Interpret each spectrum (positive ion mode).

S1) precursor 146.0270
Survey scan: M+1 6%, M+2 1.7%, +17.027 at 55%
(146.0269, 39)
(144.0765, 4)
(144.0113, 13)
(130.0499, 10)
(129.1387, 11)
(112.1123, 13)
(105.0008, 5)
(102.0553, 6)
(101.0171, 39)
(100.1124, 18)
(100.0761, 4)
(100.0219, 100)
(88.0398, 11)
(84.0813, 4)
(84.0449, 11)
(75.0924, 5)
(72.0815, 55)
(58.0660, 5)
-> The ion is C5H8NO2S+. Retention time: 9.1 min. Collision energy 30.

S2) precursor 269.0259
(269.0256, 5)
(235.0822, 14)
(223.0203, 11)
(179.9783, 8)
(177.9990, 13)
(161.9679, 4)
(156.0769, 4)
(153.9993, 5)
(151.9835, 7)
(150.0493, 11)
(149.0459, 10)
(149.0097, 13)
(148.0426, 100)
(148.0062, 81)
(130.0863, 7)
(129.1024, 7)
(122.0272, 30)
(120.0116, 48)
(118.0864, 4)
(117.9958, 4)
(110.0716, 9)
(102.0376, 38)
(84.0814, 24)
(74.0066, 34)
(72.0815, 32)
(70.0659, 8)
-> Tentative composition C7H13N2O5S2+. This scan alone may not settle the call. Estimated probability 0.87. The spectrum may be mixed. Retention time: 9.2 min. Collision energy 30.
Peaks: 269.0256 C7H13N2O5S2+ (precursor); 223.0203 C6H11N2O3S2+ loss of CH2O2; 179.9783 C4H6NO3S2+ loss of C3H7NO2; 177.9990 C5H8NO2S2+ loss of C2H5NO3; 161.9679 C4H4NO2S2+ loss of C3H9NO3; 153.9993 C3H8NO2S2+ loss of C4H5NO3; 151.9835 C3H6NO2S2+ loss of C4H7NO3; 148.0426 C5H10NO2S+ loss of C2H3NO3S; 148.0062 C4H6NO3S+ loss of C3H7NO2S; 130.0863 C6H12NO2+ loss of CHNO3S2; 129.1024 C6H13N2O+ loss of CO4S2; 122.0272 C3H8NO2S+ loss of C4H5NO3S; 120.0116 C3H6NO2S+ loss of C4H7NO3S; 118.0864 C5H12NO2+ loss of C2HNO3S2; 117.9958 C3H4NO2S+ loss of C4H9NO3S; 102.0376 C4H8NS+ loss of C3H5NO5S; 84.0814 C5H10N+ loss of C2H3NO5S2; 74.0066 C2H4NS+ loss of C5H9NO5S; 72.0815 C4H10N+ loss of C3H3NO5S2; 70.0659 C4H8N+ loss of C3H5NO5S2
Ranked candidates for C7H12N2O5S2 [M+H]+: NC(CSSC(C=O)C(N)C(=O)O)C(=O)O 0.11; NC(CSSCC(N)(C=O)C(=O)O)C(=O)O 0.05; other 0.84

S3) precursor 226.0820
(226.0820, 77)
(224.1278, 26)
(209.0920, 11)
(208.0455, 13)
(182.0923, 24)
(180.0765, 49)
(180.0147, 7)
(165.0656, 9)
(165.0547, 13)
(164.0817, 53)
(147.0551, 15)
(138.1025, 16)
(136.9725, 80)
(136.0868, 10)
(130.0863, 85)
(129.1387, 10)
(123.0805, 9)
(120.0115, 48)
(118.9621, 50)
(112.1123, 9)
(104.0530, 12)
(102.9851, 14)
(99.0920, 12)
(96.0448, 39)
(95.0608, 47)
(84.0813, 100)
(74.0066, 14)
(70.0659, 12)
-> Ion C9H12N3O4+, likely [M+H]+ of C9H11N3O4; structure open. Estimated probability 0.76. The spectrum may be mixed. Retention time: 9.2 min. Collision energy 30.
Peaks: 226.0820 C9H12N3O4+ (precursor); 182.0923 C8H12N3O2+ loss of CO2; 180.0765 C8H10N3O2+ loss of CH2O2; 165.0656 C8H9N2O2+ loss of CH3NO2; 164.0817 C8H10N3O+ loss of CH2O3; 147.0551 C8H7N2O+ loss of CH5NO3; 138.1025 C7H12N3+ loss of C2O4; 136.0868 C7H10N3+ loss of C2H2O4; 130.0863 C6H12NO2+ loss of C3N2O2; 123.0805 C8H11O+ loss of CHN3O3; 96.0448 C5H6NO+ loss of C4H6N2O3; 95.0608 C5H7N2+ loss of C4H5NO4; 84.0813 C5H10N+ loss of C4H2N2O4; 70.0659 C4H8N+ loss of C5H4N2O4

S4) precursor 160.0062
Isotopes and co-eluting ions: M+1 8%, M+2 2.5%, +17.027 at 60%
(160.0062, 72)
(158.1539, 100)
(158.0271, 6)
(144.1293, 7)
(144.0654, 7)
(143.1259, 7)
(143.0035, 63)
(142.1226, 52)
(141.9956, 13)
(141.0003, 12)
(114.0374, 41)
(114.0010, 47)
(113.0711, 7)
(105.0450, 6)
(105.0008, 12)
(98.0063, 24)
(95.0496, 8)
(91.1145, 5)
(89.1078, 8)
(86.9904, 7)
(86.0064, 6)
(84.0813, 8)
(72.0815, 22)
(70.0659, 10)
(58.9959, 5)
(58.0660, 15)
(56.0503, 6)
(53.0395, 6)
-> Tentative composition C5H6NO3S+. Retention time: 9.1 min. Collision energy 30.

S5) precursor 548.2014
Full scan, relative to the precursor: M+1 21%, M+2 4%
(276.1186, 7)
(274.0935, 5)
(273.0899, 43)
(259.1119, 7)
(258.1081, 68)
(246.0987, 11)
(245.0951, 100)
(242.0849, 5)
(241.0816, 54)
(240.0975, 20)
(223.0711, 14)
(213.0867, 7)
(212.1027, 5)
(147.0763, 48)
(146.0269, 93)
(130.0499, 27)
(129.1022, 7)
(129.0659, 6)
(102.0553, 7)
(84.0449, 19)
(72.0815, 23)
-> Tentative composition C21H34N5O10S+. Estimated probability 0.78. Retention time: 9.2 min. Collision energy 30.
Peaks: 276.1186 C10H18N3O6+; 258.1081 C10H16N3O5+; 241.0816 C10H13N2O5+; 240.0975 C10H14N3O4+; 223.0711 C10H11N2O4+; 213.0867 C9H13N2O4+; 212.1027 C9H14N3O3+; 147.0763 C5H11N2O3+; 146.0269 C5H8NO2S+; 130.0499 C5H8NO3+; 129.1022 C6H13N2O+; 129.0659 C5H9N2O2+; 102.0553 C4H8NO2+; 84.0449 C4H6NO+; 72.0815 C4H10N+

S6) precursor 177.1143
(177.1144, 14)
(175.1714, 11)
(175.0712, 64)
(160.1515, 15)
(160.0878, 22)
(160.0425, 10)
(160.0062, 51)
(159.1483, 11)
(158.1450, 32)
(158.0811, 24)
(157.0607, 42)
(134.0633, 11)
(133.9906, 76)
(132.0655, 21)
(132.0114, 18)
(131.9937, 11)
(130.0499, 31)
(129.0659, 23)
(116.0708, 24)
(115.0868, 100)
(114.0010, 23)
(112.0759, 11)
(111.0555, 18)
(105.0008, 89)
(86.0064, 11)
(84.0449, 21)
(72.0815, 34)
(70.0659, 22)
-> By mass alone: 112.0759 C6H10NO+, 72.0815 C4H10N+, 70.0659 C4H8N+. The spectrum may be mixed. Retention time: 9.3 min. Collision energy 30.

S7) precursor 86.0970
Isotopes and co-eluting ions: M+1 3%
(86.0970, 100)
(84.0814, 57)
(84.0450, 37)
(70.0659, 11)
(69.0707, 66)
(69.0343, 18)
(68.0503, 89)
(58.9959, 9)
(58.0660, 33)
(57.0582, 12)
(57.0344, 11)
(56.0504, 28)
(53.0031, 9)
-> Precursor loses NH3 to 69.0707, C2H4 to 58.0660. By mass alone: 84.0814 C5H10N+, 70.0659 C4H8N+. Retention time: 9.1 min. Collision energy 30.

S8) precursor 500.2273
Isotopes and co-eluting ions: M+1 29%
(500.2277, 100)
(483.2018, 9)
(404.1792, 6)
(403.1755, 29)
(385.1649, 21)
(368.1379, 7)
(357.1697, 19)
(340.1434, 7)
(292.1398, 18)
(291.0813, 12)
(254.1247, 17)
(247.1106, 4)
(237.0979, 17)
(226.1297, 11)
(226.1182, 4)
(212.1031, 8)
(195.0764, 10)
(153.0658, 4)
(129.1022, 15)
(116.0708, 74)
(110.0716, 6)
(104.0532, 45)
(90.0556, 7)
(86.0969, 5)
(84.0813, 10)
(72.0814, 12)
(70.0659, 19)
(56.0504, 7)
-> Precursor loses NH3 to 483.2018. By mass alone: 153.0658 C7H9N2O2+, 129.1022 C6H13N2O+, 116.0708 C5H10NO2+, 110.0716 C5H8N3+, 90.0556 C3H8NO2+, 86.0969 C5H12N+, 84.0813 C5H10N+, 72.0814 C4H10N+, 70.0659 C4H8N+. Formula candidates: C19H38N3O10S+ 0.16. Retention time: 9.1 min. Collision energy 30.

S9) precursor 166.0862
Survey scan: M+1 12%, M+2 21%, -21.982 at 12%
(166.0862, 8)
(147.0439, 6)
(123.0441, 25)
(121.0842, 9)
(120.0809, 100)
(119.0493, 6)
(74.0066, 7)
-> Likely Phenylalanine, NC(Cc1ccccc1)C(=O)O (C9H11NO2, [M+H]+). Estimated probability 0.88. Retention time: 9.2 min. Collision energy 30.
Peaks: 166.0862 C9H12NO2+ (precursor); 123.0441 C7H7O2+ loss of C2H5N; 120.0809 C8H10N+ phenylalanine immonium; 119.0493 C8H7O+ loss of CH5NO
Ranked candidates for C9H11NO2 [M+H]+: Phenylalanine, NC(Cc1ccccc1)C(=O)O 0.88; other 0.12

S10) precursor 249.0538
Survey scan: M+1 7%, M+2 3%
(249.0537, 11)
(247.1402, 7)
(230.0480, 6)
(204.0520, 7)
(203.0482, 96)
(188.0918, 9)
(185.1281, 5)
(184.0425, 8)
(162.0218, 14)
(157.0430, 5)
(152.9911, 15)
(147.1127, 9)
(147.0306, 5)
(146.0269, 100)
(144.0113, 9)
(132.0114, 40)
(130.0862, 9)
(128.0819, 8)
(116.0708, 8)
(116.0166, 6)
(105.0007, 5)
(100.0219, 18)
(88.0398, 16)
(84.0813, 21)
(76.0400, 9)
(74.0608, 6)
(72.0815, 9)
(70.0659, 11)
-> Ion C8H13N2O5S+, likely [M+H]+ of C8H12N2O5S; structure open. This scan alone may not settle the call. Estimated probability 0.88. Retention time: 9.2 min. Collision energy 30.
Peaks: 249.0537 C8H13N2O5S+ (precursor); 203.0482 C7H11N2O3S+ loss of CH2O2; 162.0218 C5H8NO3S+ loss of C3H5NO2; 157.0430 C6H9N2OS+ loss of C2H4O4; 146.0269 C5H8NO2S+ loss of C3H5NO3; 144.0113 C5H6NO2S+ loss of C3H7NO3; 132.0114 C4H6NO2S+ loss of C4H7NO3; 130.0862 C6H12NO2+ loss of C2HNO3S; 116.0708 C5H10NO2+ loss of C3H3NO3S; 116.0166 C4H6NOS+ loss of C4H7NO4; 105.0007 C3H5O2S+ loss of C5H8N2O3; 100.0219 C4H6NS+ loss of C4H7NO5; 88.0398 C3H6NO2+ loss of C5H7NO3S; 84.0813 C5H10N+ loss of C3H3NO5S; 76.0400 C2H6NO2+ loss of C6H7NO3S; 74.0608 C3H8NO+ loss of C5H5NO4S; 72.0815 C4H10N+ loss of C4H3NO5S; 70.0659 C4H8N+ loss of C4H5NO5S
Ranked candidates for C8H12N2O5S [M+H]+: O=C(O)CNC(=O)C1CSCC(C(=O)O)N1 (in silico) 0.10; CC(N)C(=O)C1(C(=O)O)NC(C(=O)O)CS1 0.05; CC1(C(=O)O)NC(C(=O)NCC(=O)O)CS1 (in silico) 0.04; other 0.81

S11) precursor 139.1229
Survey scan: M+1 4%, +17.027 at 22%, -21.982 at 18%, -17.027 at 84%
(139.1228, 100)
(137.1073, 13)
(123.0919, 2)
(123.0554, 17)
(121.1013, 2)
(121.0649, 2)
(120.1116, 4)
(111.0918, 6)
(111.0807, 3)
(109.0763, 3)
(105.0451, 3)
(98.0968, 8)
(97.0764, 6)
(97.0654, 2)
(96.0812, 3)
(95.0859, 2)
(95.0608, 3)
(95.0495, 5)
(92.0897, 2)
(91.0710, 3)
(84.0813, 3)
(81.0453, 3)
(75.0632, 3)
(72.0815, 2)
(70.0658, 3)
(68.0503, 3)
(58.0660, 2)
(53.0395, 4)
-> Tentative composition C8H15N2+. Retention time: 9.3 min. Collision energy 30.

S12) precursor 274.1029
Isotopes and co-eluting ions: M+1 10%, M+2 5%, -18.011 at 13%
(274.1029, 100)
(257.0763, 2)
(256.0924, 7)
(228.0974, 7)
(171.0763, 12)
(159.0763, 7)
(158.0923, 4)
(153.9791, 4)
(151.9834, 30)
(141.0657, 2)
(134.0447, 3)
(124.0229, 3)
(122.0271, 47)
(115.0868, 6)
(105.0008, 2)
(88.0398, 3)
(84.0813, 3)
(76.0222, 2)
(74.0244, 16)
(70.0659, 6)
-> The ion is C10H16N3O6+. This scan alone may not settle the call. Retention time: 9.1 min. Collision energy 30.

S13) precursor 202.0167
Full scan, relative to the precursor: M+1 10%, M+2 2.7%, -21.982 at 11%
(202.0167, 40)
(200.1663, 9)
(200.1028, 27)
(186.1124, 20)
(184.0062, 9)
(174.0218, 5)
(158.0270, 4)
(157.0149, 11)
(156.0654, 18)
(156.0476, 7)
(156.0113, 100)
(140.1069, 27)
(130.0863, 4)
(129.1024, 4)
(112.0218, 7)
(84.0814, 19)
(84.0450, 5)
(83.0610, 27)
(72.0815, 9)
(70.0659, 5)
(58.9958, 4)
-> Ion C7H8NO4S+, likely [M+H]+ of C7H7NO4S; structure open. Some main peaks are unassigned, so the spectrum may be mixed. Retention time: 9.2 min. Collision energy 30.

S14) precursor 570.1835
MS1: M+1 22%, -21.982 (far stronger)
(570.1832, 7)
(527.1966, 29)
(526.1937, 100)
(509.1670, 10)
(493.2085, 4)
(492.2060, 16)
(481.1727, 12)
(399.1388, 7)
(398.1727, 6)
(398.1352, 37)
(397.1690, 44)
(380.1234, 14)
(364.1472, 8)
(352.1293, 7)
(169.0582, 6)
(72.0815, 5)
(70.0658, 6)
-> Ion C21H33N5NaO10S+, likely [M+Na]+ of C21H33N5O10S; structure open. This ion alone may not settle the call. Estimated probability 0.72. Retention time: 9.2 min. Collision energy 30.
Peaks: 570.1832 C21H33N5NaO10S+ (precursor); 526.1937 C20H33N5NaO8S+ loss of CO2; 509.1670 C20H30N4NaO8S+ loss of CH3NO2; 492.2060 C20H31N5NaO8+ loss of CH2O2S; 481.1727 C19H30N4NaO7S+ loss of C2H3NO3; 169.0582 C5H10N2NaO3+; 72.0815 C4H10N+; 70.0658 C4H8N+

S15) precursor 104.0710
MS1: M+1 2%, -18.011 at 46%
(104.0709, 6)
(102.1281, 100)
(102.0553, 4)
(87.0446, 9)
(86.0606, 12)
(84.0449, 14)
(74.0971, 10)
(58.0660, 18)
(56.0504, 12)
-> Tentative composition C4H10NO2+. Some main peaks are unassigned, so the spectrum may be mixed. Retention time: 9.2 min. Collision energy 30.

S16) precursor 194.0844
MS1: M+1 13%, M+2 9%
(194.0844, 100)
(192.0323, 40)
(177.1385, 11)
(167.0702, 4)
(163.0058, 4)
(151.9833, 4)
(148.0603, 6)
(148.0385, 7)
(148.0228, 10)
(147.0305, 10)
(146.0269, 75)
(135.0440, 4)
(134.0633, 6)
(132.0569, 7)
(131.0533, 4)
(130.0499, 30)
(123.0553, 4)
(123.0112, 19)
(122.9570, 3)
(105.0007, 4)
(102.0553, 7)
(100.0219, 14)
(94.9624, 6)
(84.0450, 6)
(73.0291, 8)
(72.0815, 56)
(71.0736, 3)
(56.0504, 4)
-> Tentative composition C7H16NO3S+. Estimated probability 0.65. Retention time: 9.1 min. Collision energy 30.
Peaks: 194.0844 C7H16NO3S+ (precursor); 146.0269 C5H8NO2S+ loss of C2H8O; 134.0633 C5H12NOS+ loss of C2H4O2; 130.0499 C5H8NO3+ loss of C2H8S; 123.0112 C3H7O3S+ loss of C4H9N; 105.0007 C3H5O2S+ loss of C4H11NO; 102.0553 C4H8NO2+ loss of C3H8OS; 100.0219 C4H6NS+ loss of C3H10O3; 84.0450 C4H6NO+ loss of C3H10O2S; 73.0291 C3H5O2+ loss of C4H11NOS; 72.0815 C4H10N+ loss of C3H6O3S; 56.0504 C3H6N+ loss of C4H10O3S
Ranked candidates for C7H17NO4S [M+H-H2O]+: 3-[2-hydroxypropyl(methyl)amino]propane-1-sulfonic acid, CC(O)CN(C)CCCS(=O)(=O)O 0.14; C[N+](C)(CCO)CCCS(=O)(=O)[O-] 0.03; other 0.83

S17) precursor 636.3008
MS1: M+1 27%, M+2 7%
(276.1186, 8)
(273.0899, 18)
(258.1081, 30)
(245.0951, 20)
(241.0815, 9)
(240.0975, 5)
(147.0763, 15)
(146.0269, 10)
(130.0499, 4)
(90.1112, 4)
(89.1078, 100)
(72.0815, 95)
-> By mass alone: 147.0763 C5H11N2O3+, 89.1078 C4H13N2+, 72.0815 C4H10N+. Retention time: 9.3 min. Collision energy 30.

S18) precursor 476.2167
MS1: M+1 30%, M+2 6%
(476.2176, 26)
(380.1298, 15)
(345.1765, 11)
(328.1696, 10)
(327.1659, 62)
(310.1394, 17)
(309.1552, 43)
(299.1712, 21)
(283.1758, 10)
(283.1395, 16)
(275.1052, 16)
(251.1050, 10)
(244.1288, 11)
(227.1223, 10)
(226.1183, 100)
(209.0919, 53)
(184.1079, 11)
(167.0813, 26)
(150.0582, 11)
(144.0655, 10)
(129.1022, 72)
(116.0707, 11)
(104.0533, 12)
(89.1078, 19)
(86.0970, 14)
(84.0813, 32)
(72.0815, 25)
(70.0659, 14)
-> By mass alone: 144.0655 C6H10NO3+, 129.1022 C6H13N2O+, 116.0707 C5H10NO2+, 89.1078 C4H13N2+, 86.0970 C5H12N+, 84.0813 C5H10N+, 72.0815 C4H10N+, 70.0659 C4H8N+. Formula candidates: C19H34N5O7S+ 0.30. Retention time: 9.1 min. Collision energy 30.

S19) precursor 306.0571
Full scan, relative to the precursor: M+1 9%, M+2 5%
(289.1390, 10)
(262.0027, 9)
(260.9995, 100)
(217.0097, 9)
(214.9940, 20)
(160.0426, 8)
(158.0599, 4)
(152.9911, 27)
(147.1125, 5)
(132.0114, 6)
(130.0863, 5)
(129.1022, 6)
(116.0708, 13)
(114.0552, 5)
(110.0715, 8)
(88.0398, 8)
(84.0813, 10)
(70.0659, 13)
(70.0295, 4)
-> Precursor loses C2H7N to 260.9995, C3H9NO2 to 214.9940. By mass alone: 116.0708 C5H10NO2+, 114.0552 C5H8NO2+, 88.0398 C3H6NO2+, 84.0813 C5H10N+, 70.0659 C4H8N+. Formula candidates: C10H16N3O4S2+ 0.25. Retention time: 9.1 min. Collision energy 30.

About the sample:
Organism or sample type: Mus musculus gut microbiota
Mass spectrometer: Thermo Q Exactive Orbitrap
Study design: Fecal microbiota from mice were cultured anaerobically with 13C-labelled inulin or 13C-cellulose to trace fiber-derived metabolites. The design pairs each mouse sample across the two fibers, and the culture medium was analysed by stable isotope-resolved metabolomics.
Treatment: 13C-cellulose
Dose: 4 g/L
Method: HILIC positive mode
Material: culture medium of fecal microbiota
Time: 24 h
Data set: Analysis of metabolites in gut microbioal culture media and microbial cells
